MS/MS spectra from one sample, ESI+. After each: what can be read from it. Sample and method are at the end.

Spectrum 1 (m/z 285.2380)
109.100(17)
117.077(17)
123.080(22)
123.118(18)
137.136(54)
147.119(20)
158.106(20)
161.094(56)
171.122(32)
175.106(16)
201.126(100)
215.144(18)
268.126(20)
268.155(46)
By mass alone: 123.118 C9H15+. tR 134 s.

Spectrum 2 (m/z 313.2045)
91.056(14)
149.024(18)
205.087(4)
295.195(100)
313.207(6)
Tentative formulas, best first: C16H30N2O2P+, score 0.16. Precursor loses H2O to 295.195. tR 134 s.

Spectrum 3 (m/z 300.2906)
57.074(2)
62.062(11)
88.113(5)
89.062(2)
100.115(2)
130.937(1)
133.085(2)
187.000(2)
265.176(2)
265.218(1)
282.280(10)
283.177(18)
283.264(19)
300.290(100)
Tentatively Palmitoylethanolamide, CCCCCCCCCCCCCCCC(=O)NCCO or a related isomer (C18H37NO2, [M+H]+). tR 137 s.

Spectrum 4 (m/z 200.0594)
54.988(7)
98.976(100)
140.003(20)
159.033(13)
Probably not a sample metabolite as such: calcium adduct ion, CaC7H14NO3+. tR 139 s.

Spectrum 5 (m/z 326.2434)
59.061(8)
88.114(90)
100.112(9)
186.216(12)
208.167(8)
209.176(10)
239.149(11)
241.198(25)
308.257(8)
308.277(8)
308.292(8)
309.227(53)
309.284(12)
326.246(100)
By mass alone: 100.112 C6H14N+, 59.061 C2H7N2+. tR 139 s.

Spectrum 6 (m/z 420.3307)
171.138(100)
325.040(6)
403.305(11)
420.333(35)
[M+NH4]+ of C22H42O6; best candidate, uncertain: Triethylene glycol bis(2-ethylhexanoate), CCCCC(CC)C(=O)OCCOCCOCCOC(=O)C(CC)CCCC. tR 140 s.
Peak assignments: 171.138: C10H19O2+ | 403.305: C22H43O6+ | 420.333: precursor
Structure candidates for C22H42O6 [M+NH4]+, most likely first: Triethylene glycol bis(2-ethylhexanoate), CCCCC(CC)C(=O)OCCOCCOCCOC(=O)C(CC)CCCC: 55% | CCCCC(CC)C(=O)OC(C)OCCOC(C)OC(=O)C(CC)CCCC: 3% | CCCC(CCC)C(=O)OCCOCCOCCOC(=O)C(CCC)CCC (in silico): 3% | not listed: 39%

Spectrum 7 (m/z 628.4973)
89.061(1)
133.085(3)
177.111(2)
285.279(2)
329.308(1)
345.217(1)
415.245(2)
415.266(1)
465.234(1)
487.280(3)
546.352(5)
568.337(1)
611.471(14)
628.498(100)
Tentatively CCCCCCCCCCCCCCOCCOCCOCCOCCOCCOCCOCCOCCOCCO or a related isomer (C32H66O10, [M+NH4]+). Likely class: Organooxygen compounds. tR 141 s.
Peak assignments: 285.279: C18H37O2+ | 611.471: C32H67O10+ | 628.498: precursor
Structure candidates for C32H66O10 [M+NH4]+, most likely first: CCCCCCCCCCCCCCOCCOCCOCCOCCOCCOCCOCCOCCOCCO: 50% | not listed: 50%

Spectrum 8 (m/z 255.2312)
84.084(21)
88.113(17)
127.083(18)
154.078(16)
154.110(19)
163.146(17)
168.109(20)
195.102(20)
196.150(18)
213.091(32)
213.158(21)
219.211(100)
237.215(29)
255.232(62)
Best ion formula, uncertain: C16H31O2+. tR 142 s.

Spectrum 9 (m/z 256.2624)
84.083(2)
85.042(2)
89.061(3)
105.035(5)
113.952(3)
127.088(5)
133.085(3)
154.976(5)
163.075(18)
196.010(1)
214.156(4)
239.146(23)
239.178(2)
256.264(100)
Best ion formula, uncertain: C16H34NO+. tR 144 s.

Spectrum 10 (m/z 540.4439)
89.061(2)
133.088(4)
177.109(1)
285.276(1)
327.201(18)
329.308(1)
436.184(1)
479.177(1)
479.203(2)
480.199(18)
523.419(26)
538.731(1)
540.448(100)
Best ion formula, uncertain: C28H62NO8+. A better scan would help confirm this. tR 145 s.
Peak assignments: 327.201: C14H31O8+ | 523.419: C28H59O8+ | 540.448: precursor
Structure candidates for C28H58O8 [M+NH4]+, most likely first: CCCCCCCCCCCCCCOCCOCCOCCOCCOCCOCCOCCO: 40% | not listed: 60%

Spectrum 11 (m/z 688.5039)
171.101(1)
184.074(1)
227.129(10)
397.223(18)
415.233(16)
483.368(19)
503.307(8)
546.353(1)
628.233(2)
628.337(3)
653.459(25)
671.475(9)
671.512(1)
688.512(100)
Tentative formulas, best first: C34H76NO8P2+, score 0.10. tR 146 s.

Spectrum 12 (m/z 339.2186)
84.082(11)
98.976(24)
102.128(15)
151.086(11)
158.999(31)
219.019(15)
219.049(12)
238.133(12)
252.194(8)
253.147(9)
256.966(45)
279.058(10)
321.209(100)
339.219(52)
Precursor loses H2O to 321.209. By mass alone: 102.128 C6H16N+. tR 147 s.

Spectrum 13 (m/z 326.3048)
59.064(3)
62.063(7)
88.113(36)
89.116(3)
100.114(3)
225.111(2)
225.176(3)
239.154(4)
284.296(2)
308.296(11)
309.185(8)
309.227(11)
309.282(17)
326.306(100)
Ion C20H40NO2+, likely [M+H]+ of C20H39NO2; structure open. tR 149 s.

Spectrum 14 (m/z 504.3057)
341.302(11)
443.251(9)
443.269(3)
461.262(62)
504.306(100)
Best ion formula, uncertain: C23H48NNaO7P+. A better scan would help confirm this. tR 151 s.

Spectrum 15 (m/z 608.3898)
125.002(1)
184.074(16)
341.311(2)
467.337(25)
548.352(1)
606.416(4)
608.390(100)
Likely the lipid PC 22:1;O (C30H58NO9P, [M+H]+). tR 151 s.
Peak assignments: 184.074: C5H15NO4P+ | 467.337: C27H47O6+ | 608.390: precursor

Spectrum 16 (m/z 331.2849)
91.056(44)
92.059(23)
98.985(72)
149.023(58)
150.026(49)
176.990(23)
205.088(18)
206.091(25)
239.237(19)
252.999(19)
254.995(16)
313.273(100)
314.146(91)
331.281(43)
Likely the lipid MG 16:0 (C19H38O4, [M+H]+). tR 152 s.

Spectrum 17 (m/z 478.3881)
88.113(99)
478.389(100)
Best ion formula, uncertain: C29H52NO4+. tR 153 s.

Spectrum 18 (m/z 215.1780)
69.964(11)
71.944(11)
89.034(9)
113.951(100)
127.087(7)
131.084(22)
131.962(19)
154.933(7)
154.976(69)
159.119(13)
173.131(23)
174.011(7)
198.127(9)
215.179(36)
Precursor loses C3H6 to 173.131. tR 154 s.

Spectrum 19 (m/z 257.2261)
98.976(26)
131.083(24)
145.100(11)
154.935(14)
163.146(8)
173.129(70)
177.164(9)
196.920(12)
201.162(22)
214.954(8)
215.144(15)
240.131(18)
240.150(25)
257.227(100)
Best ion formula, uncertain: C19H29+. tR 155 s.

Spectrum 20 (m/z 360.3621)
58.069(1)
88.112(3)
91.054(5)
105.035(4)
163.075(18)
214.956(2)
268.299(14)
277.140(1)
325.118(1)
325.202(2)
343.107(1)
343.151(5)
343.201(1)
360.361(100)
Composition C25H46N+; not identified further. tR 155 s.

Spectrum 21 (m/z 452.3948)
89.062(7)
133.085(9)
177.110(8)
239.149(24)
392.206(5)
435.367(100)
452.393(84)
Tentatively CCCCCCCCCCCCCCOCCOCCOCCOCCOCCO or a related isomer (C24H50O6, [M+NH4]+). A better scan would help confirm this. tR 156 s.
Peak assignments: 239.149: C10H23O6+ | 435.367: C24H51O6+ | 452.393: precursor
Structure candidates for C24H50O6 [M+NH4]+, most likely first: CCCCCCCCCCCCCCOCCOCCOCCOCCOCCO: 58% | not listed: 42%

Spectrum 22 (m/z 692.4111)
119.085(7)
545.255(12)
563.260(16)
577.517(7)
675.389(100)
Precursor loses NH3 to 675.389. By mass alone: 119.085 C9H11+. tR 156 s.

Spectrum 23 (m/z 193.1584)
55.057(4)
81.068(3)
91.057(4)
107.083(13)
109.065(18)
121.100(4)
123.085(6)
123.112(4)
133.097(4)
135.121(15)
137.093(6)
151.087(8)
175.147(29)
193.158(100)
Composition C13H21O+; not identified further. A better scan would help confirm this. tR 157 s.

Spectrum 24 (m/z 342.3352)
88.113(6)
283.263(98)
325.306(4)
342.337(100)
Best ion formula, uncertain: C21H44NO2+. A better scan would help confirm this. tR 157 s.
Peak assignments: 88.113: C5H14N+ | 283.263: C18H35O2+ | 342.337: precursor

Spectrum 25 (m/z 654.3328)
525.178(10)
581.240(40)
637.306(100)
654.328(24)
[M+NH4]+ of C33H50O8P2; best candidate, uncertain: CC(C)(C)c1ccc(OP2(=O)OCC3(CO2)COP(=O)(Oc2ccc(C(C)(C)C)cc2C(C)(C)C)OC3)c(C(C)(C)C)c1. tR 159 s.
Peak assignments: 525.178: C25H35O8P2+ | 637.306: C33H51O8P2+ | 654.328: precursor
Structure candidates for C33H50O8P2 [M+NH4]+, most likely first: CC(C)(C)c1ccc(OP2(=O)OCC3(CO2)COP(=O)(Oc2ccc(C(C)(C)C)cc2C(C)(C)C)OC3)c(C(C)(C)C)c1: 63% | not listed: 37%

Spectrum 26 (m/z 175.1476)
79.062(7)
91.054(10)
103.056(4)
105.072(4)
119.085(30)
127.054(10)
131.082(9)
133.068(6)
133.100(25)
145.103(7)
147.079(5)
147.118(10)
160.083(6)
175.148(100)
Composition C13H19+; not identified further. A better scan would help confirm this. tR 159 s.

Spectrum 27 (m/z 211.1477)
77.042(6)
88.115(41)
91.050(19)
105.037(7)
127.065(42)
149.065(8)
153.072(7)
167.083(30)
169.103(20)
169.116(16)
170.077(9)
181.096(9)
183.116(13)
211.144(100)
Precursor loses C2H4 to 183.116. tR 160 s.

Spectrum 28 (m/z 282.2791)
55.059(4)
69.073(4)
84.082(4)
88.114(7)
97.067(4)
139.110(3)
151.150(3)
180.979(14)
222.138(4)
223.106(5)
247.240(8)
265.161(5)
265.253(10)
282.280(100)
Best ion formula, uncertain: C18H36NO+. tR 160 s.

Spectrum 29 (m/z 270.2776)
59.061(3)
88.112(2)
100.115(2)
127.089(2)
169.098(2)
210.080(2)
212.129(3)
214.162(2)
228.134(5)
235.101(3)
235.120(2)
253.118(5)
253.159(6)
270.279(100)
By mass alone: 88.112 C5H14N+, 59.061 C2H7N2+. tR 163 s.

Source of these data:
Sample origin: Mus musculus
Run details: enos background: +/+; health: control; genotype: db/m; material: retina
Title: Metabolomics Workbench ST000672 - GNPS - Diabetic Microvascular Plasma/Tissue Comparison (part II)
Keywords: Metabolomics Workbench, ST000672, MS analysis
